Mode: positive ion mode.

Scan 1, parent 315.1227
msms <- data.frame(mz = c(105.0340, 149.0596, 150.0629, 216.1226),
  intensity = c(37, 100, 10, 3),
  ann = c("C7H5O+", "C9H9O2+", NA, NA))
Identity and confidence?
[M+H]+ of C18H18O5; best candidate, uncertain: Diethylene glycol dibenzoate, O=C(OCCOCCOC(=O)c1ccccc1)c1ccccc1. (p = 0.56). tR 99 s.
Possible structures for C18H18O5 [M+H]+ (probability): Diethylene glycol dibenzoate, O=C(OCCOCCOC(=O)c1ccccc1)c1ccccc1 (0.56); not listed (0.44)

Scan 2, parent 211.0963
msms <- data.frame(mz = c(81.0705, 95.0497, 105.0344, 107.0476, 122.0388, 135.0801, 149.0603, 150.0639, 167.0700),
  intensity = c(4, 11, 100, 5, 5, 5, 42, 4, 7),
  ann = c("C6H9+", "C6H7O+", "C7H5O+ benzoyl", "C7H7O+ (piece *C(=O)c1ccccc1)", NA, "C9H11O+ (C2H4O3 lost)", "C9H9O2+ (piece *CCOC(=O)c1ccccc1)", NA, "C9H11O3+ (C2H4O lost)"))
Identity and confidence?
[M+H]+ of C11H14O4, probably 2-(2-Hydroxyethoxy)ethyl benzoate, O=C(OCCOCCO)c1ccccc1. (p = 0.74). tR 148 s.
Possible structures for C11H14O4 [M+H]+ (probability): 2-(2-Hydroxyethoxy)ethyl benzoate, O=C(OCCOCCO)c1ccccc1 (0.74); not listed (0.26)

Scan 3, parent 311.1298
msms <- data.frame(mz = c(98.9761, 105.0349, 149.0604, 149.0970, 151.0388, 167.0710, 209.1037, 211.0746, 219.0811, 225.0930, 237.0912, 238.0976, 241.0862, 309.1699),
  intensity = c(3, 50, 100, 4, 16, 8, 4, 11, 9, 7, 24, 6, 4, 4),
  ann = c(NA, "C7H5O+", "C9H9O2+", NA, "C8H7O3+", "C9H11O3+", NA, "C14H11O2+", "C16H11O+ (C3H8O3 lost)", "C15H13O2+ (C4H6O2 lost)", "C16H13O2+ (C3H6O2 lost)", NA, "C15H13O3+ (C4H6O lost)", NA))
Identity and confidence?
Tentative composition C19H19O4+. A better scan would help confirm this. (p = 0.85). tR 197 s.

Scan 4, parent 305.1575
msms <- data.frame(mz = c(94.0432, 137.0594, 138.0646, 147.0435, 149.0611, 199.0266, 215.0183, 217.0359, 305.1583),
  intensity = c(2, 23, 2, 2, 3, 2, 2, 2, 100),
  ann = c(NA, NA, NA, NA, "C9H9O2+", NA, NA, NA, "C12H26NaO7+ precursor"))
What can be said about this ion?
[M+Na]+ of C12H26O7, probably Hexaethylene glycol, OCCOCCOCCOCCOCCOCCO. Another ion of the same compound would help confirm this. (p = 0.76). tR 121 s.

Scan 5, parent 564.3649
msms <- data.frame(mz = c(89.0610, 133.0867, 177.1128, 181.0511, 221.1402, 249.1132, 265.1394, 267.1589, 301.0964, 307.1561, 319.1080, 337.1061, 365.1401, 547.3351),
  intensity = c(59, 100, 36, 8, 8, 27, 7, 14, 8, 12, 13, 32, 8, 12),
  ann = c("C4H9O2+", "C6H13O3+", "C8H17O4+", "C9H9O4+", "C10H21O5+", "C14H17O4+", NA, "C15H23O4+", NA, "C17H23O5+", NA, NA, NA, "C24H51O13+ (NH3 lost)"))
What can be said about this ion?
Tentatively dodecaethylene glycol, OCCOCCOCCOCCOCCOCCOCCOCCOCCOCCOCCOCCO or a related isomer (C24H50O13, [M+NH4]+). A better scan would help confirm this. (p = 0.61). tR 200 s.
Possible structures for C24H50O13 [M+NH4]+ (probability): dodecaethylene glycol, OCCOCCOCCOCCOCCOCCOCCOCCOCCOCCOCCOCCO (0.42); not listed (0.58)

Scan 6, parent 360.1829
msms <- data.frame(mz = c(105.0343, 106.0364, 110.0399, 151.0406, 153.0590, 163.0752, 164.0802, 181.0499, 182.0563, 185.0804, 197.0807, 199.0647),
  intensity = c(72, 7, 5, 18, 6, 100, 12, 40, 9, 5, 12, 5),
  ann = c("C7H5O+", NA, NA, "C8H7O3+", NA, "C10H11O2+", NA, "C9H9O4+", NA, "C9H13O4+", "C10H13O4+", NA))
Which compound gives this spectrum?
[M+NH4]+ of C20H22O5; best candidate, uncertain: Di(propylene glycol) dibenzoate, CC(COCC(C)OC(=O)c1ccccc1)OC(=O)c1ccccc1. Likely class: Benzene and substituted derivatives. (p = 0.60). tR 137 s.
Possible structures for C20H22O5 [M+NH4]+ (probability): Di(propylene glycol) dibenzoate, CC(COCC(C)OC(=O)c1ccccc1)OC(=O)c1ccccc1 (0.60); 2-(2-benzoyloxypropoxy)propyl benzoate, CC(COC(=O)c1ccccc1)OCC(C)OC(=O)c1ccccc1 (0.14); 2-(1-benzoyloxypropan-2-yloxy)propyl benzoate, CC(COC(=O)c1ccccc1)OC(C)COC(=O)c1ccccc1 (0.06); 3-(3-benzoyloxypropoxy)propyl benzoate, O=C(OCCCOCCCOC(=O)c1ccccc1)c1ccccc1 (0.04); not listed (0.16)

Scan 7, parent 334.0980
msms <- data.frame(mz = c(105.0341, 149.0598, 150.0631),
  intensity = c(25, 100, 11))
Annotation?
No annotation. tR 124 s.

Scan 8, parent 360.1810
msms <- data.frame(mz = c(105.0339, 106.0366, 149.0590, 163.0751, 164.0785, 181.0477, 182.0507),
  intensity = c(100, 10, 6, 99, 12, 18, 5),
  ann = c("C7H5O+", NA, "C9H9O2+", "C10H11O2+", NA, "C9H9O4+", NA))
Identity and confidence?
[M+NH4]+ of C20H22O5; best candidate, uncertain: Di(propylene glycol) dibenzoate, CC(COCC(C)OC(=O)c1ccccc1)OC(=O)c1ccccc1. (p = 0.62). tR 103 s.
Possible structures for C20H22O5 [M+NH4]+ (probability): Di(propylene glycol) dibenzoate, CC(COCC(C)OC(=O)c1ccccc1)OC(=O)c1ccccc1 (0.62); 2-(2-benzoyloxypropoxy)propyl benzoate, CC(COC(=O)c1ccccc1)OCC(C)OC(=O)c1ccccc1 (0.14); 2-(1-benzoyloxypropan-2-yloxy)propyl benzoate, CC(COC(=O)c1ccccc1)OC(C)COC(=O)c1ccccc1 (0.06); 3-(3-benzoyloxypropoxy)propyl benzoate, O=C(OCCCOCCCOC(=O)c1ccccc1)c1ccccc1 (0.04); not listed (0.14)

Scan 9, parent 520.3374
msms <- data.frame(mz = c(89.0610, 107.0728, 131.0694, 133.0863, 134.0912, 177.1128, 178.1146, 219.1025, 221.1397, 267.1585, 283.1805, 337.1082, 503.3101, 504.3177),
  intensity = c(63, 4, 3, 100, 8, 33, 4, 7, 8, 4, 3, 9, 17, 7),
  ann = c("C4H9O2+ (piece *CCOCCO)", NA, NA, "C6H13O3+ (piece *CCOCCOCCO)", NA, "C8H17O4+ (piece *CCOCCOCCOCCO)", NA, "C13H15O3+", "C10H21O5+ (piece *CCOCCOCCOCCOCCO)", "C15H23O4+", NA, NA, "C22H47O12+ (NH3 lost)", NA))
What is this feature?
[M+NH4]+ of C22H46O12, probably undecaethylene glycol, OCCOCCOCCOCCOCCOCCOCCOCCOCCOCCOCCO. Likely class: Organooxygen compounds. (p = 0.84). tR 193 s.
Possible structures for C22H46O12 [M+NH4]+ (probability): undecaethylene glycol, OCCOCCOCCOCCOCCOCCOCCOCCOCCOCCOCCO (0.84); not listed (0.16)

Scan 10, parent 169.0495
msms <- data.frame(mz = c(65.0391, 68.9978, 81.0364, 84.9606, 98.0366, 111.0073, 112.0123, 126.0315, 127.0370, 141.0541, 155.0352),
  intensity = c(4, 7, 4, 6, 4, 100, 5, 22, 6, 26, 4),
  ann = c(NA, "C3HO2+", NA, NA, NA, "C5H3O3+ (C3H6O lost)", NA, NA, NA, "C7H9O3+ (CO lost)", NA))
Best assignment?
[M+H]+ of C8H8O4; best candidate, uncertain: 2,6-Dimethoxyquinone, COC1=CC(=O)C=C(OC)C1=O. (p = 0.60). tR 113 s.
Possible structures for C8H8O4 [M+H]+ (probability): 2,6-Dimethoxyquinone, COC1=CC(=O)C=C(OC)C1=O (0.60); 2,5-Dimethoxy-1,4-benzoquinone, COC1=CC(=O)C(OC)=CC1=O (0.14); 4,5-dimethoxycyclohexa-3,5-diene-1,2-dione, COC1=CC(=O)C(=O)C=C1OC (0.05); 3,5-dimethoxycyclohexa-3,5-diene-1,2-dione, COC1=CC(=O)C(=O)C(OC)=C1 (0.04); not listed (0.17)

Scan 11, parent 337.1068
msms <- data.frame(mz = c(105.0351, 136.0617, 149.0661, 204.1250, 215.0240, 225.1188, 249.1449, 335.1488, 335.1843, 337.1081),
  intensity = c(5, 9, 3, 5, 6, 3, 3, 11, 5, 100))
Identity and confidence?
Tentative composition C18H18NaO5+. A better scan would help confirm this. tR 194 s.

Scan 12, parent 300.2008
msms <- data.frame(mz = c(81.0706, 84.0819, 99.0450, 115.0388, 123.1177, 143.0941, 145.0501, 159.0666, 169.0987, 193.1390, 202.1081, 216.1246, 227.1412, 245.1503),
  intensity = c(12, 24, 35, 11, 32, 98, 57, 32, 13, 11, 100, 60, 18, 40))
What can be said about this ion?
By mass alone: 123.1177 C9H15+, 84.0819 C5H10N+, 81.0706 C6H9+. Commonly read as 84.0819 (lysine or pipecolate immonium), though other structures fit. tR 172 s.

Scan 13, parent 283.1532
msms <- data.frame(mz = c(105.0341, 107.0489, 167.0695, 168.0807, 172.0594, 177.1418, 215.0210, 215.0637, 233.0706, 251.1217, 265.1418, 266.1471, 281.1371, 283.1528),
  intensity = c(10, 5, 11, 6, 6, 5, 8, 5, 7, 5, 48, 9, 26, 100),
  ann = c("C7H5O+", "C7H7O+", "C9H11O3+", NA, NA, NA, NA, NA, NA, NA, "C15H21O4+ (H2O lost)", NA, NA, "C15H23O5+ precursor"))
Best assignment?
Tentative composition C15H23O5+. A better scan would help confirm this. (p = 0.69). tR 168 s.

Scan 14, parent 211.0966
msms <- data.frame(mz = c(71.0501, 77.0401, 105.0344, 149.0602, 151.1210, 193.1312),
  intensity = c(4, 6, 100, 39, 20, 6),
  ann = c(NA, "C6H5+ phenyl", "C7H5O+ benzoyl", "C9H9O2+ (piece *CCOC(=O)c1ccccc1)", NA, NA))
Identity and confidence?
[M+H]+ of C11H14O4, probably 2-(2-Hydroxyethoxy)ethyl benzoate, O=C(OCCOCCO)c1ccccc1. (p = 0.79). tR 182 s.
Possible structures for C11H14O4 [M+H]+ (probability): 2-(2-Hydroxyethoxy)ethyl benzoate, O=C(OCCOCCO)c1ccccc1 (0.79); not listed (0.21)

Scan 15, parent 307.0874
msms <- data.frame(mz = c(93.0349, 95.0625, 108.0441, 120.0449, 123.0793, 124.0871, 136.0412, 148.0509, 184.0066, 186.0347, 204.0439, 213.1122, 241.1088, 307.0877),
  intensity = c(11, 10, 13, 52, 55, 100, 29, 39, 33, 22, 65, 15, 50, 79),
  ann = c("C6H5O+", NA, "C6H6NO+", "C7H6NO+ (piece *c1ccc(NC=O)cc1)", NA, "C6H10N3+ (piece *Nc1nc(C)cc(C)n1)", NA, "C7H6N3O+", "C7H6NO3S+ (piece *S(=O)(=O)c1ccc(NC=O)cc1)", "C6H8N3O2S+ (piece *S(=O)(=O)Nc1nc(C)cc(C)n1)", "C6H10N3O3S+", "C12H13N4+ (CH2O3S lost)", "C13H13N4O+ (H2O2S lost)", "C13H15N4O3S+ precursor"))
Identity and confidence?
[M+H]+ of C13H14N4O3S, probably Cc1cc(C)nc(NS(=O)(=O)c2ccc(NC=O)cc2)n1. (p = 0.72). tR 160 s.
Possible structures for C13H14N4O3S [M+H]+ (probability): Cc1cc(C)nc(NS(=O)(=O)c2ccc(NC=O)cc2)n1 (0.72); not listed (0.28)

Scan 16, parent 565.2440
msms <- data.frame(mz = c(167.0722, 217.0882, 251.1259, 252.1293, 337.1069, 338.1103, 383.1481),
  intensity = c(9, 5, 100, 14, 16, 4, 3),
  ann = c("C9H11O3+", "C13H13O3+", NA, NA, NA, NA, NA))
Identity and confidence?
Tentative composition C30H38NaO9+. (p = 0.57). tR 153 s.

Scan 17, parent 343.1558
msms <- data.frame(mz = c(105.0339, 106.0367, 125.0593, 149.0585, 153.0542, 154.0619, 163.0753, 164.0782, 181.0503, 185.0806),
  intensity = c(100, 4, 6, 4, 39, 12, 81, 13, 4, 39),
  ann = c("C7H5O+", NA, "C7H9O2+", "C9H9O2+", "C8H9O3+", NA, "C10H11O2+", NA, NA, "C9H13O4+"))
Best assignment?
[M+H]+ of C20H22O5; probably Di(propylene glycol) dibenzoate, CC(COCC(C)OC(=O)c1ccccc1)OC(=O)c1ccccc1 or a near isomer. (p = 0.74). tR 139 s.
Possible structures for C20H22O5 [M+H]+ (probability): Di(propylene glycol) dibenzoate, CC(COCC(C)OC(=O)c1ccccc1)OC(=O)c1ccccc1 (0.41); 2-(2-benzoyloxypropoxy)propyl benzoate, CC(COC(=O)c1ccccc1)OCC(C)OC(=O)c1ccccc1 (0.19); 3-(3-benzoyloxypropoxy)propyl benzoate, O=C(OCCCOCCCOC(=O)c1ccccc1)c1ccccc1 (0.09); 2-(1-benzoyloxypropan-2-yloxy)propyl benzoate, CC(COC(=O)c1ccccc1)OC(C)COC(=O)c1ccccc1 (0.07); not listed (0.24)

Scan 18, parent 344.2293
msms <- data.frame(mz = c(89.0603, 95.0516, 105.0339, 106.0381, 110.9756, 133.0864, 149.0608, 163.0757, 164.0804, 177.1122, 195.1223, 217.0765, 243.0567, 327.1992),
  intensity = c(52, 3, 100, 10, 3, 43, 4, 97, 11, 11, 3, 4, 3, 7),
  ann = c("C4H9O2+ (piece *CCOCCO)", NA, "C7H5O+", NA, NA, "C6H13O3+ (piece *CCOCCOCCO)", NA, "C10H11O2+", NA, "C8H17O4+ (piece *CCOCCOCCOCCO)", NA, NA, NA, "C14H31O8+ (NH3 lost)"))
What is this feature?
[M+NH4]+ of C14H30O8, probably heptaethylene glycol, OCCOCCOCCOCCOCCOCCOCCO. Likely class: Organooxygen compounds. (p = 0.88). tR 156 s.
Possible structures for C14H30O8 [M+NH4]+ (probability): heptaethylene glycol, OCCOCCOCCOCCOCCOCCOCCO (0.88); not listed (0.12)

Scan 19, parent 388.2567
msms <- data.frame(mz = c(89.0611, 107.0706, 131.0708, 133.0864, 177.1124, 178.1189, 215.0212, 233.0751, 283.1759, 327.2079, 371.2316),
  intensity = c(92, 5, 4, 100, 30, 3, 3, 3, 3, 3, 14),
  ann = c("C4H9O2+ (piece *CCOCCO)", "C4H11O3+ (piece *OCCOCCO)", NA, "C6H13O3+ (piece *CCOCCOCCO)", "C8H17O4+ (piece *CCOCCOCCOCCO)", NA, NA, NA, NA, NA, "C16H35O9+ (NH3 lost)"))
Identity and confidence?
[M+NH4]+ of C16H34O9, probably Octaethylene glycol, OCCOCCOCCOCCOCCOCCOCCOCCO. (p = 0.89). tR 170 s.
Possible structures for C16H34O9 [M+NH4]+ (probability): Octaethylene glycol, OCCOCCOCCOCCOCCOCCOCCOCCO (0.89); not listed (0.11)

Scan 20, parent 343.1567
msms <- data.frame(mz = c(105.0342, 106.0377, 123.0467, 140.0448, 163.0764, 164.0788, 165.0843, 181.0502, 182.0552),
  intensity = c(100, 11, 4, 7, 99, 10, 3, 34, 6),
  ann = c("C7H5O+", NA, NA, NA, "C10H11O2+", NA, NA, "C9H9O4+", NA))
Best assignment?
[M+H]+ of C20H22O5; best candidate, uncertain: Di(propylene glycol) dibenzoate, CC(COCC(C)OC(=O)c1ccccc1)OC(=O)c1ccccc1. (p = 0.59). tR 174 s.
Possible structures for C20H22O5 [M+H]+ (probability): Di(propylene glycol) dibenzoate, CC(COCC(C)OC(=O)c1ccccc1)OC(=O)c1ccccc1 (0.59); 2-(2-benzoyloxypropoxy)propyl benzoate, CC(COC(=O)c1ccccc1)OCC(C)OC(=O)c1ccccc1 (0.11); 3-(3-benzoyloxypropoxy)propyl benzoate, O=C(OCCCOCCCOC(=O)c1ccccc1)c1ccccc1 (0.10); 2-(1-benzoyloxypropan-2-yloxy)propyl benzoate, CC(COC(=O)c1ccccc1)OC(C)COC(=O)c1ccccc1 (0.09); not listed (0.11)

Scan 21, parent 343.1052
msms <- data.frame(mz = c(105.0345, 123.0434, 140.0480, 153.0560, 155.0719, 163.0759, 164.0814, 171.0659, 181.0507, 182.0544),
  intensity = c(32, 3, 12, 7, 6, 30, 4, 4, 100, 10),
  ann = c("C7H5O+", NA, NA, "C8H9O3+", "C8H11O3+", "C10H11O2+", NA, "C8H11O4+", "C9H9O4+", NA))
Annotation?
Tentatively COc1cc(C(=O)OCC2OC(O)C(O)C(O)C2O)cc(OC)c1O or a related isomer (C15H20O10, [M+H-H2O]+). (p = 0.51). tR 198 s.
Possible structures for C15H20O10 [M+H-H2O]+ (probability): COc1cc(C(=O)OCC2OC(O)C(O)C(O)C2O)cc(OC)c1O (0.30); Benzoic acid + 1O, 2MeO, O-Hex, COc1cc(C(=O)OC2OC(CO)C(O)C(O)C2O)cc(OC)c1O (0.08); COc1cc(C(=O)OC2C(O)OC(CO)C(O)C2O)cc(OC)c1O (0.05); COc1cc(C(=O)OC2C(O)C(O)OC(CO)C2O)cc(OC)c1O (in silico) (0.04); not listed (0.53)

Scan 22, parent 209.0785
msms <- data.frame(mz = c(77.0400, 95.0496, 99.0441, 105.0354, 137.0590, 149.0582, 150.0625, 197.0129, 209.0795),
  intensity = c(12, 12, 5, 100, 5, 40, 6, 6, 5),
  ann = c("C6H5+", "C6H7O+", "C5H7O2+", "C7H5O+", "C8H9O2+ (C3H4O2 lost)", "C9H9O2+ (C2H4O2 lost)", NA, NA, "C11H13O4+ precursor"))
What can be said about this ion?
Tentative composition C11H13O4+. A better scan would help confirm this. (p = 0.76). tR 141 s.

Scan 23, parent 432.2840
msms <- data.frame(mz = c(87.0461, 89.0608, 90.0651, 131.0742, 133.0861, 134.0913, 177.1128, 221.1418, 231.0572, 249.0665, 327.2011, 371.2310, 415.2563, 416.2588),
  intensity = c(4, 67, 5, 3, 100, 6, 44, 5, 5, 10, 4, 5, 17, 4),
  ann = c(NA, "C4H9O2+ (piece *CCOCCO)", NA, NA, "C6H13O3+ (piece *CCOCCOCCO)", NA, "C8H17O4+ (piece *CCOCCOCCOCCO)", NA, NA, NA, "C14H31O8+ (piece *OCCOCCOCCOCCOCCOCCOCCO)", "C16H35O9+ (piece *OCCOCCOCCOCCOCCOCCOCCOCCO)", "C18H39O10+ (NH3 lost)", NA))
What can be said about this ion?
[M+NH4]+ of C18H38O10, probably Nonaethylene glycol, OCCOCCOCCOCCOCCOCCOCCOCCOCCO. (p = 0.86). tR 179 s.
Possible structures for C18H38O10 [M+NH4]+ (probability): Nonaethylene glycol, OCCOCCOCCOCCOCCOCCOCCOCCOCCO (0.86); not listed (0.14)

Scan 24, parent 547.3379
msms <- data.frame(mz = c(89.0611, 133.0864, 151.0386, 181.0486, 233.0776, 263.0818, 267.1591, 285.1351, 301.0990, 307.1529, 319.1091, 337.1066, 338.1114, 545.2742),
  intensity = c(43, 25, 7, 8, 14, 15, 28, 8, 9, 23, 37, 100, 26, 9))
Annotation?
Tentative composition C24H51O13+. A better scan would help confirm this. Some main peaks are unassigned, so the spectrum may be mixed. tR 200 s.

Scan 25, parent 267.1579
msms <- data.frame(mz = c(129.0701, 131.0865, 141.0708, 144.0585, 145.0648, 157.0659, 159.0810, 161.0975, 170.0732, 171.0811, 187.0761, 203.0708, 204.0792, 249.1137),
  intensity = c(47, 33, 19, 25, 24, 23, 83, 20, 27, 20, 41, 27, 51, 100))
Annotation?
Tentative composition C15H23O4+. A better scan would help confirm this. tR 187 s.

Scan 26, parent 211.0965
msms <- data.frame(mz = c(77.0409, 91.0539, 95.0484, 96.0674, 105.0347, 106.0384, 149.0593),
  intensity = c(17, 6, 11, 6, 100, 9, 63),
  ann = c(NA, "C7H7+", "C6H7O+", NA, "C7H5O+ benzoyl", NA, "C9H9O2+ (piece *CCOC(=O)c1ccccc1)"))
What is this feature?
[M+H]+ of C11H14O4, probably 2-(2-Hydroxyethoxy)ethyl benzoate, O=C(OCCOCCO)c1ccccc1. (p = 0.74). tR 105 s.
Possible structures for C11H14O4 [M+H]+ (probability): 2-(2-Hydroxyethoxy)ethyl benzoate, O=C(OCCOCCO)c1ccccc1 (0.74); not listed (0.26)

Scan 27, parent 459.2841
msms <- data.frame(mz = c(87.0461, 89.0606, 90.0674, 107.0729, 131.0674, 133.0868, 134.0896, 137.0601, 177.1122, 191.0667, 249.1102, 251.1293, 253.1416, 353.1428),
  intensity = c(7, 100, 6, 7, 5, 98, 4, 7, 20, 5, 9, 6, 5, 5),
  ann = c("C4H7O2+", "C4H9O2+ (piece *CCOCCO)", NA, NA, NA, "C6H13O3+ (piece *CCOCCOCCO)", NA, "C8H9O2+", "C8H17O4+ (piece *CCOCCOCCOCCO)", NA, "C14H17O4+", "C14H19O4+", NA, NA))
Which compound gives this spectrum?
[M+H]+ of C20H42O11, probably decaethylene glycol, OCCOCCOCCOCCOCCOCCOCCOCCOCCOCCO. (p = 0.86). tR 187 s.
Possible structures for C20H42O11 [M+H]+ (probability): decaethylene glycol, OCCOCCOCCOCCOCCOCCOCCOCCOCCOCCO (0.86); not listed (0.14)

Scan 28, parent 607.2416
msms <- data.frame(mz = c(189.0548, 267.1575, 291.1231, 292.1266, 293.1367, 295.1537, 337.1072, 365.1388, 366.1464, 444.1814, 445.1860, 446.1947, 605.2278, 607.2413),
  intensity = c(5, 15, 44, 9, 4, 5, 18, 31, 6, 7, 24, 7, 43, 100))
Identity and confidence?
Mass differences fit C6H10O5 to 445.1860. Ranked ion formulas (unconfirmed): C30H39O13+ 0.27. tR 191 s.

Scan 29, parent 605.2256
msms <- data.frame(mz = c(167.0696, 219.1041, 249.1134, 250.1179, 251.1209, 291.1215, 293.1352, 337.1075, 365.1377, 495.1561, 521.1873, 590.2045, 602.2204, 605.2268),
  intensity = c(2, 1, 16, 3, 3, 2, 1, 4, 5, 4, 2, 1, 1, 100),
  ann = c(NA, "C13H15O3+", "C14H17O4+", NA, NA, NA, NA, NA, "C20H22NaO5+", "C23H27O12+", NA, NA, NA, "C28H38NaO13+ precursor"))
Best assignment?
Ion C28H38NaO13+, likely [M+Na]+ of C28H38O13; structure open. A better scan would help confirm this. (p = 0.85). tR 189 s.

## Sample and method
Sample origin: Homo sapiens
Mass spectrometer: maXis
Study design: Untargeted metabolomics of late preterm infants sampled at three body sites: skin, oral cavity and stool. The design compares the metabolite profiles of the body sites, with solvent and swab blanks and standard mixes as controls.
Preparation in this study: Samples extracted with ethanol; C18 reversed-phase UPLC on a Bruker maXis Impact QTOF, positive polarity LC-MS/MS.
Clinical group: healthy late preterm infant
Material: oral cavity swab
Method: C18 RP-UPLC maXis Impact positive mode
